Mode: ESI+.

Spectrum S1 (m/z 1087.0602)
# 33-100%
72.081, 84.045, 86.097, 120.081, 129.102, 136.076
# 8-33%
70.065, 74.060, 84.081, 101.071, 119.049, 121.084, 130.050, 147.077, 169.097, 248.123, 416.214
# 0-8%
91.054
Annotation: Formula: undetermined. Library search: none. RT 7.1 min.

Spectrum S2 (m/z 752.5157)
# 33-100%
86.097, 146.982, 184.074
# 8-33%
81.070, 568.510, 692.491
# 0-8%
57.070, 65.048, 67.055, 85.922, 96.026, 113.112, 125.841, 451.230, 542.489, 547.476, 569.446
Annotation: Likely formula C40H76NO8P ([M+Na]+, ion C40H76NNaO8P+). Likely class: Glycerophospholipids. Estimated probability 0.86. RT 7.6 min.
Peak formulas, by exact mass: 67.055 = C5H7+; 81.070 = C6H9+; 86.097 = C5H12N+; 146.982 = C2H5NaO4P+; 542.489 = C34H65NNaO2+; 568.510 = C38H66NO2+ (C2H10NaO6P lost)

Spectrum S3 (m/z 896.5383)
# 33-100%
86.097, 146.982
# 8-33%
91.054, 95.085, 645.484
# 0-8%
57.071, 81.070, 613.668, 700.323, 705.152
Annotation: Formula: undetermined. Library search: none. RT 8.0 min.

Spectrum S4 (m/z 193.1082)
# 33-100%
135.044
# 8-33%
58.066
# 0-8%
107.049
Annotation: Ion formula probably C9H13N4O+. This ion alone may not settle the call. RT 8.1 min.

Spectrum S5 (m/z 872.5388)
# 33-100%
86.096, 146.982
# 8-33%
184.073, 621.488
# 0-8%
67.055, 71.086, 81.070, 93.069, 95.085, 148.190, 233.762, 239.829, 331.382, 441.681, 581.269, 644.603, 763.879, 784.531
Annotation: Formula: undetermined. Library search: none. RT 8.2 min.

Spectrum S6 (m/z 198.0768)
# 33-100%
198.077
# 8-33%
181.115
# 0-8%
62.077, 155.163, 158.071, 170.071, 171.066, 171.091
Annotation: Neutral losses: HCN to 171.066. Formula: undetermined. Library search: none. RT 8.6 min.

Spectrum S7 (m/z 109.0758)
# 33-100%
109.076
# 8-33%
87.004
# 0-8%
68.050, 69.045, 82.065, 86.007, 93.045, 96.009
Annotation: Likely formula C6H8N2 ([M+H]+, ion C6H9N2+). RT 12.8 min.

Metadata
Acquired on: Q Exactive
Method: Kinetex 2.6 um C18
Run type: blank
Dataset: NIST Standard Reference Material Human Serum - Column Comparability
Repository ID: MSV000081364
